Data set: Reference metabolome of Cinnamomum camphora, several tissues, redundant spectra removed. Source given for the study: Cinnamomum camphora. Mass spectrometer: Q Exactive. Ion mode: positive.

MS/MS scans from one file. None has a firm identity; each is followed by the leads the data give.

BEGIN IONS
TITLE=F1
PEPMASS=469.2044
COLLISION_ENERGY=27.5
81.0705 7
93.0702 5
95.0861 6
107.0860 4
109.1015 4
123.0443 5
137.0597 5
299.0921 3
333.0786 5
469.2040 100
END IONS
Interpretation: By mass alone: 123.0443 C7H7O2+, 109.1015 C8H13+, 107.0860 C8H11+, 95.0861 C7H11+, 93.0702 C7H9+.

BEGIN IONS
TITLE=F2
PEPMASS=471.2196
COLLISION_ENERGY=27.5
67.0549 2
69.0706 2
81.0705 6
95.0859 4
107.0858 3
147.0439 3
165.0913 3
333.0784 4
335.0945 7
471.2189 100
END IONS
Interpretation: Best ion formula, uncertain: C21H36NaO10+.
Annotated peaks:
  67.0549: C5H7+
  69.0706: C5H9+
  81.0705: C6H9+
  95.0859: C7H11+
  107.0858: C8H11+
  147.0439: C9H7O2+
  165.0913: C10H13O2+
  333.0784: C11H18NaO10+ (loss of C10H18)
  335.0945: C11H20NaO10+ (loss of C10H16)
  471.2189: C21H36NaO10+ (precursor)

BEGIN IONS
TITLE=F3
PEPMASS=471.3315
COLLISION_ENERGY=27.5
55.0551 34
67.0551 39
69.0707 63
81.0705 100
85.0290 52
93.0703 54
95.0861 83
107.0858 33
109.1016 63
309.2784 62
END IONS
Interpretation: Mass differences fit C6H10O5 to 309.2784. By mass alone: 109.1016 C8H13+, 107.0858 C8H11+, 95.0861 C7H11+, 93.0703 C7H9+, 85.0290 C4H5O2+.
